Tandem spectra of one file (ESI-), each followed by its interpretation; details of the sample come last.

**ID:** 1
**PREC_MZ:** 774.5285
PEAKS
253.2171=100.00 C16H29O2-
267.2328=11.88 C17H31O2-
281.2492=21.57 C18H33O2-
283.2649=36.43 C18H35O2-
378.4592=9.25
387.8519=7.68
534.4792=9.77
774.5400=23.28
Result: A weak lead: PC 32:2, C40H76NO8P, [M+HCOO]-. It comes off at 684 s. Energy setting: 30.

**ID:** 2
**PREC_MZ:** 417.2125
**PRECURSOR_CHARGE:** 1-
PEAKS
59.0138=100.00 C2H3O2-
77.8739=7.45
113.0605=8.31 C6H9O2-
128.8766=10.40
Result: Ion formula probably C20H33O9-. The spectrum may be mixed. It comes off at 685 s. Energy setting: 30.

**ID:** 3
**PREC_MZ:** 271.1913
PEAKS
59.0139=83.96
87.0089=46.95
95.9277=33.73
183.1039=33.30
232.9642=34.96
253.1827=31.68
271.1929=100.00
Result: Ion formula probably C15H27O4-. The spectrum may be mixed. It comes off at 686 s. Energy setting: 30.

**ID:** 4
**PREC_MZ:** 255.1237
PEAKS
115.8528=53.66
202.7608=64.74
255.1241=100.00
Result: Ion formula probably C13H19O5-. This scan alone may not settle the call. The spectrum may be mixed. It comes off at 685 s. Energy setting: 30.

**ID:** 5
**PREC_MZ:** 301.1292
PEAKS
59.0138=100.00 C2H3O2-
87.0086=23.96 C3H3O3-
87.0453=25.05 C4H7O2-
99.0446=28.66 C5H7O2-
301.1284=22.78 C14H21O7- precursor
Result: Ion formula probably C14H21O7-. The spectrum may be mixed. It comes off at 685 s. Energy setting: 30.

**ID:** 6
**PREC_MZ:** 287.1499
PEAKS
59.0138=100.00 C2H3O2-
99.0452=6.27 C5H7O2-
203.9737=12.49
227.9736=13.94
Result: Ion formula probably C14H23O6-. The spectrum may be mixed. It comes off at 684 s. Energy setting: 30.

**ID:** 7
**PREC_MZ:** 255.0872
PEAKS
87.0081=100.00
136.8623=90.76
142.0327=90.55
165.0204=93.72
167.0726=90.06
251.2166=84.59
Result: Ion formula probably C12H15O6-. The spectrum may be mixed. It comes off at 684 s. Energy setting: 30.

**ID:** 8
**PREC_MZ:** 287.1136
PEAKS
59.0138=100.00 C2H3O2-
87.0089=8.61 C3H3O3-
119.8542=4.38
203.9728=12.66
227.9745=16.46
248.3064=4.83
287.1145=8.61 C13H19O7- precursor
Result: Ion formula probably C13H19O7-. The spectrum may be mixed. It comes off at 685 s. Energy setting: 30.

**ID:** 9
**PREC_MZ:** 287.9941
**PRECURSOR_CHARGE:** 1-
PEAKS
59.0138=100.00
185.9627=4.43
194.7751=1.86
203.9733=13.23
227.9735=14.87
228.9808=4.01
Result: Neutral losses: C2H4O2 to 227.9735. Formula candidates: C8H8N3O5P2- 0.69; C6H11NO8PS- 0.14. The first would be C8H9N3O5P2 as [M-H]-. Assuming C8H8N3O5P2-: peaks explained: 227.9735 C6H4N3O3P2-, 203.9733 C4H4N3O3P2-, 59.0138 C2H3O2-. It comes off at 685 s. Energy setting: 30.

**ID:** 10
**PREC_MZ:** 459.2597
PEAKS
50.0002=23.90
59.0138=100.00 C2H3O2-
332.2854=25.05
436.9902=24.10
Result: Ion formula probably C23H39O9-. This scan alone may not settle the call. The spectrum may be mixed. It comes off at 684 s. Energy setting: 30.

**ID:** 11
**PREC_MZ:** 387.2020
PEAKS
59.0138=100.00 C2H3O2-
143.0724=14.04
185.0884=13.59
387.2038=40.58 C19H31O8- precursor
Result: Ion formula probably C19H31O8-. It comes off at 685 s. Energy setting: 30.

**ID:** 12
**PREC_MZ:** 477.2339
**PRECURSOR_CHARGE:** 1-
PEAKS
51.0366=18.55
59.0138=100.00 C2H3O2-
72.0668=17.64
73.0296=18.82 C3H5O2-
141.9378=19.68
417.9836=19.79
Result: The ion is C22H37O11-. This scan alone may not settle the call. The spectrum may be mixed. It comes off at 684 s. Energy setting: 30.

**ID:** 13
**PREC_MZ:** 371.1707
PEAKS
59.0139=100.00 C2H3O2-
69.0790=18.07
87.0087=43.68 C3H3O3-
115.0825=18.60
247.2243=21.58
323.0222=18.05
Result: Ion formula probably C18H27O8-. The spectrum may be mixed. It comes off at 684 s. Energy setting: 30.

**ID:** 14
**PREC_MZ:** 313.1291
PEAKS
59.0138=100.00 C2H3O2-
87.0086=29.86 C3H3O3-
91.0225=25.98
113.0613=22.64 C6H9O2-
251.7949=20.51
255.1961=38.16
298.1729=20.45
Result: Ion formula probably C15H21O7-. This scan alone may not settle the call. The spectrum may be mixed. It comes off at 685 s. Energy setting: 30.

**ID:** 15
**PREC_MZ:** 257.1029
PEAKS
59.0140=39.71 C2H3O2-
97.0658=38.99 C6H9O-
153.0923=51.89 C9H13O2-
155.0715=35.81 C8H11O3-
161.1034=31.62
167.0056=24.34
213.1133=56.25 C11H17O4- loss of CO2
239.0938=27.62
257.1033=100.00 C12H17O6- precursor
Result: Ion formula probably C12H17O6-. The spectrum may be mixed. It comes off at 685 s. Energy setting: 30.

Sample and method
Sample origin: Caenorhabditis elegans
Instrument: Thermo Orbitrap ID-X Tribrid
Study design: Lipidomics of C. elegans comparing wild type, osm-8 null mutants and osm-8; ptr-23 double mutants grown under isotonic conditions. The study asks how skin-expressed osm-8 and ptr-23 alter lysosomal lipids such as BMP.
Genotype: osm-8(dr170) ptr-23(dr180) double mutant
Material: whole worms (day 1 adults)
Time: day 1 adult
Medium: NGM plates with OP50, 51 mM NaCl
Method: negative mode lipidomics, C18
Study: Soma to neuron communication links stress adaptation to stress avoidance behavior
